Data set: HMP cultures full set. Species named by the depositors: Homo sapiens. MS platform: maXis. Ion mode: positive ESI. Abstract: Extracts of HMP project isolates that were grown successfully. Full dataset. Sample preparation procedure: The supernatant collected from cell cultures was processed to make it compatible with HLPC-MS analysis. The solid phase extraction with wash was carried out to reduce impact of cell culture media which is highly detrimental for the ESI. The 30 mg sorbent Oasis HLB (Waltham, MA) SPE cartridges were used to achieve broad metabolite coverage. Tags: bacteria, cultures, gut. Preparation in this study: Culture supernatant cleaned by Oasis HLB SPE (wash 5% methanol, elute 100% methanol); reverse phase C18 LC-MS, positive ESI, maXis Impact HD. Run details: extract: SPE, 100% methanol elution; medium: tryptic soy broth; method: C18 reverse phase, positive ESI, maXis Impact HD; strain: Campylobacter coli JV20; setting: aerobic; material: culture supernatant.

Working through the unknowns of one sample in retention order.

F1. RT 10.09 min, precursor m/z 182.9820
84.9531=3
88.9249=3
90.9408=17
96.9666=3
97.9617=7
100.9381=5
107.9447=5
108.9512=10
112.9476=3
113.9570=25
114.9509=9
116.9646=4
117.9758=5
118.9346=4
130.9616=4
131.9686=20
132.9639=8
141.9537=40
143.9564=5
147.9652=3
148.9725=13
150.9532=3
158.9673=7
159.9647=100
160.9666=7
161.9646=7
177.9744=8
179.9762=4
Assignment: Likely inorganic or metal-containing ion. (p = 0.80)

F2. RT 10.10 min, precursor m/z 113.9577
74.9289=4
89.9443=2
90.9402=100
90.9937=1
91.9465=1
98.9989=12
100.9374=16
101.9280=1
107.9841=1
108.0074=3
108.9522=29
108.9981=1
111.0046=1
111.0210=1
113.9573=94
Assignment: Likely inorganic or metal-containing ion. This scan alone may not settle the call. (p = 0.75)

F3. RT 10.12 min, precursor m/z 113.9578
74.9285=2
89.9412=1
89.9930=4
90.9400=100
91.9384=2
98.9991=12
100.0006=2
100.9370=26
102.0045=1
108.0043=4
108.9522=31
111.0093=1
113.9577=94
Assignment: Likely inorganic or metal-containing ion. This scan alone may not settle the call. (p = 0.74)

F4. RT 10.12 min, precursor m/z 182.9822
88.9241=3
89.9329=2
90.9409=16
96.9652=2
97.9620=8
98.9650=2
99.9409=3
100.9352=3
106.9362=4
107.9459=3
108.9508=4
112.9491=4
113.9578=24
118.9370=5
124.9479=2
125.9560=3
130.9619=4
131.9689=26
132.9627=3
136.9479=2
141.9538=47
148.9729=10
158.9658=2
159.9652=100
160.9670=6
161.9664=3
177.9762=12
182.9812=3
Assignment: Likely inorganic or metal-containing ion. (p = 0.80)

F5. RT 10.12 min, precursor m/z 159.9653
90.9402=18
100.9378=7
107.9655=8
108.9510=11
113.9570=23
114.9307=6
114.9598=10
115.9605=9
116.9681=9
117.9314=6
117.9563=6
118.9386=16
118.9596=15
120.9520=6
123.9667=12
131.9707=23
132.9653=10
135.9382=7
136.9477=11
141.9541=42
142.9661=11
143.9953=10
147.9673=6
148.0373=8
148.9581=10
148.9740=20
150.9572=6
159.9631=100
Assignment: Likely inorganic or metal-containing ion. This scan alone may not settle the call. (p = 0.77)

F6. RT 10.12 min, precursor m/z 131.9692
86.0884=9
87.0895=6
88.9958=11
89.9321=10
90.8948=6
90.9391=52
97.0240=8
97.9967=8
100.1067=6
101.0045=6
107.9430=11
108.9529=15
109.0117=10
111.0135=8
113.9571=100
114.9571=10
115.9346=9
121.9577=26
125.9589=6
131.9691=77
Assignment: Likely inorganic or metal-containing ion. (p = 0.80)

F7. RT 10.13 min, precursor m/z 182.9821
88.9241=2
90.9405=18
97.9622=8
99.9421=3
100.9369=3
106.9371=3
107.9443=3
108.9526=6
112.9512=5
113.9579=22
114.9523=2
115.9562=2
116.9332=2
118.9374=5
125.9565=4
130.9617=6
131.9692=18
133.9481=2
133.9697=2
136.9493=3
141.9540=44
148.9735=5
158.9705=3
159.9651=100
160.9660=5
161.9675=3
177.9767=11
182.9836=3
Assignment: Likely inorganic or metal-containing ion. (p = 0.80)

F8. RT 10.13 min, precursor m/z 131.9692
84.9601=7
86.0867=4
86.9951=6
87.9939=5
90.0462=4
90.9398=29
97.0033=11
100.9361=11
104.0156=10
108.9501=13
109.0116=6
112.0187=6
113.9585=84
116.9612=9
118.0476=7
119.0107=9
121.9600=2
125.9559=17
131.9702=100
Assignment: Likely inorganic or metal-containing ion. (p = 0.80)

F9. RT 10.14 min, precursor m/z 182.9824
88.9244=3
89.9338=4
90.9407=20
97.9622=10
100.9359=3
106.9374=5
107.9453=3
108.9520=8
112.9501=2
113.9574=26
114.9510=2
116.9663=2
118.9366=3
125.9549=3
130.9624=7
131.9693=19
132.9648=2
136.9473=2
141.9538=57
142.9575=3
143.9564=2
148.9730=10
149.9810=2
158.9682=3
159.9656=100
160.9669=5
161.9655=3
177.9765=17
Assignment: Likely inorganic or metal-containing ion. (p = 0.80)

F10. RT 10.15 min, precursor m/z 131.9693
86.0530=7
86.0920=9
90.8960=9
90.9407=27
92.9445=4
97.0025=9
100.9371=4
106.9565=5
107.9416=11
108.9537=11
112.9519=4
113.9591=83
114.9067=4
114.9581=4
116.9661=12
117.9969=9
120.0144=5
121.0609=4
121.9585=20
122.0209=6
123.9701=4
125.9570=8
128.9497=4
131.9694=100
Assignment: Likely inorganic or metal-containing ion. This scan alone may not settle the call. (p = 0.78)

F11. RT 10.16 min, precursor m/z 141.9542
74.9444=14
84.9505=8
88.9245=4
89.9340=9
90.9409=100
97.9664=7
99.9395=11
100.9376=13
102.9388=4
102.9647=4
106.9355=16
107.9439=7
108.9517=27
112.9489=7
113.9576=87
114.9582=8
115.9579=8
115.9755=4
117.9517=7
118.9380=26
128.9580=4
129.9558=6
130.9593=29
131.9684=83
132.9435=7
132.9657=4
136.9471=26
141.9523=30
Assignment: Likely inorganic or metal-containing ion. (p = 0.80)

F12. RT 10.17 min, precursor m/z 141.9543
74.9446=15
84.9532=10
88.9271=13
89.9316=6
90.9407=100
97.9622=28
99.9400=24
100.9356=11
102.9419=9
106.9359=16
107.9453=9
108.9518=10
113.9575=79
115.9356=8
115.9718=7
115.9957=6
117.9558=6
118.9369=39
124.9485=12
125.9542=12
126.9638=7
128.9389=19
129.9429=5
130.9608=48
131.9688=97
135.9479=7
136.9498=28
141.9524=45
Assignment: Likely inorganic or metal-containing ion. (p = 0.80)

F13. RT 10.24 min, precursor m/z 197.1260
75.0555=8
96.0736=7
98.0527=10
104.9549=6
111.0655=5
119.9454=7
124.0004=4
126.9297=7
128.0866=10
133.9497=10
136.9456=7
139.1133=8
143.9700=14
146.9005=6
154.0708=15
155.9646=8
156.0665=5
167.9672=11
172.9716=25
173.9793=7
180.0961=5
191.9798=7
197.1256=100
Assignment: Fragments with one fitting formula: 75.0555 C2H7N2O+.

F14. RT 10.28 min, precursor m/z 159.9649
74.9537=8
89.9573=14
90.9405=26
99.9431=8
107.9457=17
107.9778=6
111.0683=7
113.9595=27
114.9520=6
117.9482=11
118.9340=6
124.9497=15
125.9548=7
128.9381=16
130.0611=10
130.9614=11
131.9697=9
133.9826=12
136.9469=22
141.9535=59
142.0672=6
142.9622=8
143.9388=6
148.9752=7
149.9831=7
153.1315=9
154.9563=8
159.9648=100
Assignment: Likely inorganic or metal-containing ion. This scan alone may not settle the call. (p = 0.71)

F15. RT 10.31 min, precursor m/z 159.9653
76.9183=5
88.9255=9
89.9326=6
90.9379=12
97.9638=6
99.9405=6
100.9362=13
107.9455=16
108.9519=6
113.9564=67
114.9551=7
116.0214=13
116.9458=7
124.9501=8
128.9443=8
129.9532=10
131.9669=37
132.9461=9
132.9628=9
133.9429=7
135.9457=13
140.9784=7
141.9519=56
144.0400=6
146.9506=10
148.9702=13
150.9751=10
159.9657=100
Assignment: Likely inorganic or metal-containing ion. This scan alone may not settle the call. (p = 0.74)

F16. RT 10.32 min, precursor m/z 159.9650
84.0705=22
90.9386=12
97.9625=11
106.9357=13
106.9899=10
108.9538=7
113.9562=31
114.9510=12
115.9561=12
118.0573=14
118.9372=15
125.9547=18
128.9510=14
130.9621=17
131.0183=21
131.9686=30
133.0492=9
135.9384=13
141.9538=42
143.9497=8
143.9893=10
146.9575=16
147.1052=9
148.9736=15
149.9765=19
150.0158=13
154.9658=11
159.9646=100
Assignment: Likely inorganic or metal-containing ion. This scan alone may not settle the call. (p = 0.75)

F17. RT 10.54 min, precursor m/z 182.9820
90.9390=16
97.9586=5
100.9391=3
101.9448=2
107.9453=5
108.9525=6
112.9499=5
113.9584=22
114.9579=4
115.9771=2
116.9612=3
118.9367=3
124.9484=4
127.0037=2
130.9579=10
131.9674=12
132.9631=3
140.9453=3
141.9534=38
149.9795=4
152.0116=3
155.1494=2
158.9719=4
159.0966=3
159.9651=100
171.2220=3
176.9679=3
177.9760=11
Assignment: Likely inorganic or metal-containing ion. (p = 0.80)

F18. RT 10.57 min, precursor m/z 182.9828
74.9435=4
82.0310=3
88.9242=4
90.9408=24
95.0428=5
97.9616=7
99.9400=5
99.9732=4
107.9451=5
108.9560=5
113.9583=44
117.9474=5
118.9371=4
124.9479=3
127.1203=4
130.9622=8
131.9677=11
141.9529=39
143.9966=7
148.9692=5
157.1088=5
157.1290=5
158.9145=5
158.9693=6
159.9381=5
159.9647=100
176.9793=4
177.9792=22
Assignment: Likely inorganic or metal-containing ion. (p = 0.80)

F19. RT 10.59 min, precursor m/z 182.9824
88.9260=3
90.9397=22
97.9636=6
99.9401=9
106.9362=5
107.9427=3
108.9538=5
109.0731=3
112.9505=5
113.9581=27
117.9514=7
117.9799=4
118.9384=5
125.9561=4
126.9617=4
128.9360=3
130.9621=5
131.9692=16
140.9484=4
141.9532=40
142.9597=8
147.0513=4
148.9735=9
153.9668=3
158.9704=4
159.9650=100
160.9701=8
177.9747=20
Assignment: Likely inorganic or metal-containing ion. (p = 0.80)
